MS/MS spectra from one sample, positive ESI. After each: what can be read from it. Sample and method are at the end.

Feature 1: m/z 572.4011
505.336 100 C26H49O9+ (CH9NO2 lost)
131.075 45
471.280 10 C21H43O11+
142.944 8
429.207 5
103.080 5
355.265 5
455.315 4
117.095 4
189.116 4
472.277 4
447.240 4
447.288 4
161.140 3
554.250 3
505.231 3
489.286 3
430.241 3
Assignment: Ion formula C27H58NO11+; adduct and structure open. Class: Organooxygen compounds. A better scan would help confirm this. (p = 0.94). tR 331 s.

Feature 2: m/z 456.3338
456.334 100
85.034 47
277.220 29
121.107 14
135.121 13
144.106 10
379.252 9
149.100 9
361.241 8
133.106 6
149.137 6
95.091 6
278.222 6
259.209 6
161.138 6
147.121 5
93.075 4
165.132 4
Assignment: Tentative composition C25H46NO6+. tR 336 s.

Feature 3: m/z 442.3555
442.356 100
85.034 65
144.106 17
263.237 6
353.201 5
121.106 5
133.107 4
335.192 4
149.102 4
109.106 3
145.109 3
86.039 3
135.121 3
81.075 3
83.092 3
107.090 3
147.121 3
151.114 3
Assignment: Tentative composition C25H48NO5+. tR 343 s.

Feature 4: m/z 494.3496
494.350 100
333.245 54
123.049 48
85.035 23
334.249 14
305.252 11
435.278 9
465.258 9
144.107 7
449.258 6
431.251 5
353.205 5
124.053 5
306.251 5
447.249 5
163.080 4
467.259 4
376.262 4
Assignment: Tentative composition C28H48NO6+. tR 344 s.

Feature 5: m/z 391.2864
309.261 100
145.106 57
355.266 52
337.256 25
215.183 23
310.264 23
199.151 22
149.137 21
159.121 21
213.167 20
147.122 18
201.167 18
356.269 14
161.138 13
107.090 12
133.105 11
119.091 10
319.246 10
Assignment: Ion formula C24H39O4+; adduct and structure open. A better scan would help confirm this. tR 348 s.

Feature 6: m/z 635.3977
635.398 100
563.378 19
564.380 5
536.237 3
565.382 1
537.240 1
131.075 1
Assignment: C30H60NaO12+; most likely C30H60O12 as [M+Na]+. No structure assigned. Another ion of the same compound would help confirm this. (p = 0.74). tR 348 s.

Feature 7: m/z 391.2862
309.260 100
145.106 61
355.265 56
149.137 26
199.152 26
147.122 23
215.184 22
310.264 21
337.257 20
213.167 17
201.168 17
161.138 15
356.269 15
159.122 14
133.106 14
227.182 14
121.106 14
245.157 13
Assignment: Ion formula C24H39O4+; adduct and structure open. A better scan would help confirm this. tR 350 s.

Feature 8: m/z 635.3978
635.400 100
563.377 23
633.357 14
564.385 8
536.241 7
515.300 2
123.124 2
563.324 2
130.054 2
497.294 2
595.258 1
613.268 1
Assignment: Tentative composition C30H60NaO12+. Another ion of the same compound would help confirm this. tR 359 s.

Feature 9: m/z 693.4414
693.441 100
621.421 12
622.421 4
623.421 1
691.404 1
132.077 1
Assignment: C33H66NaO13+; most likely C33H66O13 as [M+Na]+. No structure assigned. Another ion of the same compound would help confirm this. (p = 0.82). tR 361 s.

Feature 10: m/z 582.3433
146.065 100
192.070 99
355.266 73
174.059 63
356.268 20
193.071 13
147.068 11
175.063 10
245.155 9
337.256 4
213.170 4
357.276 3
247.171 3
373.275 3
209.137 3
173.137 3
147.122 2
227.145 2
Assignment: Ion formula C34H48NO7+; adduct and structure open. A better scan would help confirm this. tR 374 s.

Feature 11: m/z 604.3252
214.051 100 C12H8NO3+
604.326 77 C34H47NNaO7+ precursor
413.269 44
215.056 14
414.273 10
431.281 4
357.283 3
602.318 3
432.287 2
449.249 2
192.075 2
447.245 2
601.359 2
518.236 2
216.056 2
Assignment: Tentative composition C34H47NNaO7+. (p = 0.64). tR 378 s.
Chance of each structure for C34H47NO7 [M+Na]+: CC(CCC(=O)O)C1CCC2C3C(O)CC4CC(OC(=O)CC5C(=O)Nc6ccccc65)CCC4(C)C3CC(O)C12C (in silico), p=23%; not listed, p=77%

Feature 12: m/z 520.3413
184.078 100 C12H10NO+
449.259 24
467.268 12
431.249 10
450.264 8
483.301 8
125.004 5
413.239 4
185.082 4
468.272 4
483.805 4
86.103 3
432.249 3
433.254 1
443.280 1
173.135 1
258.117 1
451.268 1
Assignment: C26H51NO7P+; most likely C26H50NO7P as [M+H]+. No structure assigned. Class: Glycerophospholipids. A better scan would help confirm this. (p = 0.86). tR 381 s.

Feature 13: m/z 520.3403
184.078 100 C12H10NO+
449.260 43
431.251 20
467.271 18
104.113 16
520.339 16 C26H51NO7P+ precursor
450.263 12
185.081 9
125.005 7
468.278 6
413.238 6
432.252 5
86.102 3
483.289 2
433.251 2
443.265 2
258.110 2
105.074 2
Assignment: C26H51NO7P+; most likely C26H50NO7P as [M+H]+. No structure assigned. Class: Glycerophospholipids. A better scan would help confirm this. (p = 0.85). tR 383 s.

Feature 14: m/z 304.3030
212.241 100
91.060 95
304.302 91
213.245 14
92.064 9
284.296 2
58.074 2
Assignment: [M]+ of C21H38N: Benzododecinium, CCCCCCCCCCCC[N+](C)(C)Cc1ccccc1, or an isomer much like it. tR 386 s.

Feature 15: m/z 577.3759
383.331 100 C27H43O+
141.023 49
384.339 39
401.346 34 C27H45O2+
257.193 29 C18H25O+
271.210 17 C19H27O+
109.070 16
113.029 12
159.032 12
402.348 11
97.072 10
121.106 9
365.323 9 C27H41+
135.122 7
133.106 7
145.104 7
81.078 6
273.223 6 C19H29O+
Assignment: C33H53O8+; most likely C33H52O8 as [M+H]+. No structure assigned. Class: Steroids and steroid derivatives. (p = 0.84). tR 393 s.

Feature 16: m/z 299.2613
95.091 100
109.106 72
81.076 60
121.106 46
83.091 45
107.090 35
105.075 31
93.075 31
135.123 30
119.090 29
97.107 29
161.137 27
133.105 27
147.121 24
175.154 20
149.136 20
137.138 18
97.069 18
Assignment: Tentative composition C18H35O3+. A better scan would help confirm this. Much of the strong signal is not assigned to this ion. tR 407 s.

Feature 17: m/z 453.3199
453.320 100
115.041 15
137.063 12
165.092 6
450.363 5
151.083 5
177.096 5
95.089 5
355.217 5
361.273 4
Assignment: Ion formula C24H46NaO6+; adduct and structure open. A better scan would help confirm this. tR 415 s.

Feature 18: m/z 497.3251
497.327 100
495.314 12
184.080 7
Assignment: Tentative composition C29H46NaO5+. A better scan would help confirm this. tR 418 s.

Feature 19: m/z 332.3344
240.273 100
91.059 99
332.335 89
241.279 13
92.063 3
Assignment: Ion formula C23H42N+; adduct and structure open. A better scan would help confirm this. Much of the strong signal is not assigned to this ion. tR 423 s.

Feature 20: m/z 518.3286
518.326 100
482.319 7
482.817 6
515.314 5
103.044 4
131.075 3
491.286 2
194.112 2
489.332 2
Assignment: Tentative composition C26H49NO7P+. A better scan would help confirm this. tR 425 s.

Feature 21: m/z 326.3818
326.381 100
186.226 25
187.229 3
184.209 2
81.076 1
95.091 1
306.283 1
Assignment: Tentative composition C22H48N+. A better scan would help confirm this. tR 443 s.

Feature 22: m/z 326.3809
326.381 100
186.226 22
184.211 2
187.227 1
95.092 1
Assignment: Ion formula C22H48N+; adduct and structure open. A better scan would help confirm this. tR 453 s.

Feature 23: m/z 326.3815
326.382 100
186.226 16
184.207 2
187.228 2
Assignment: Ion formula C22H48N+; adduct and structure open. A better scan would help confirm this. tR 455 s.

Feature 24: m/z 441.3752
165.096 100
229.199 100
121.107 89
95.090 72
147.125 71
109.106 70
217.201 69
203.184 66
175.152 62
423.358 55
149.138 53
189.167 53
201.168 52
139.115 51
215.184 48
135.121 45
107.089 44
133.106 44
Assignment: Ion formula C30H49O2+; adduct and structure open. Much of the strong signal is not assigned to this ion. tR 455 s.

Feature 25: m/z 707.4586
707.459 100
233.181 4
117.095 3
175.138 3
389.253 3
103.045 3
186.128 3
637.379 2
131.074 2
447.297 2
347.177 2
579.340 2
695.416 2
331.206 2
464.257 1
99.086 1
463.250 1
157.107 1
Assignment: Tentative composition C34H68NaO13+. A better scan would help confirm this. tR 489 s.

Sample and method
Instrument: impact
Study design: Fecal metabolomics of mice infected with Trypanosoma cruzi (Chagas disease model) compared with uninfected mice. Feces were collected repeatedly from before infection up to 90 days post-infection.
Run type: pooled QC
Method: LC-MS C18 positive ESI, maXis Impact
Repository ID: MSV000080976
